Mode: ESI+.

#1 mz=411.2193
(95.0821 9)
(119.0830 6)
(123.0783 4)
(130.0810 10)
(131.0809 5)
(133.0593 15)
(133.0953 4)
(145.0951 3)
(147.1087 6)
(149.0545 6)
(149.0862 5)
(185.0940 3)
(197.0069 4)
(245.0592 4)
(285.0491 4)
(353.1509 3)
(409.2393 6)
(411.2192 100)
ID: Fragments with one fitting formula: 145.0951 C6H13N2O2+, 133.0953 C5H13N2O2+. Formula: undetermined. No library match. Retention 6.2 min.

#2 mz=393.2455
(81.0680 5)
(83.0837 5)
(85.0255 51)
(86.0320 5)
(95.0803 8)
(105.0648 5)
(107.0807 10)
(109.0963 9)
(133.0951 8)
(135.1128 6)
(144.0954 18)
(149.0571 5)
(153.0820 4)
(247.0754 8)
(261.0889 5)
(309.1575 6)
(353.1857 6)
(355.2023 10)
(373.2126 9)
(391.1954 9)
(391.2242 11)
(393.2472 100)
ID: Fragments with one fitting formula: 133.0951 C5H13N2O2+, 83.0837 C6H11+. Formula: undetermined. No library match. Retention 6.2 min.

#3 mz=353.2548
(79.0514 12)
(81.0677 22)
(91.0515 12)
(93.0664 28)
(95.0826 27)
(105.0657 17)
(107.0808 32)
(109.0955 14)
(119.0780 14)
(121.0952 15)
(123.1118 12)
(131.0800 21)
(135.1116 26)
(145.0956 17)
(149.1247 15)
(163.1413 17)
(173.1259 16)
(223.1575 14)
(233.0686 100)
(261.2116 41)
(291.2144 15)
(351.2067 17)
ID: Fragments with one fitting formula: 145.0956 C6H13N2O2+, 121.0952 C4H13N2O2+. Formula: undetermined. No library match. Retention 6.2 min.

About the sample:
Sample origin: Homo sapiens
Mass spectrometer: maXis
Preparation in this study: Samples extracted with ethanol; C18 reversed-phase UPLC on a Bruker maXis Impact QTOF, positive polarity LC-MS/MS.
Material: feces
Method: C18 RP-UPLC maXis Impact positive mode
Clinical group: healthy late preterm infant
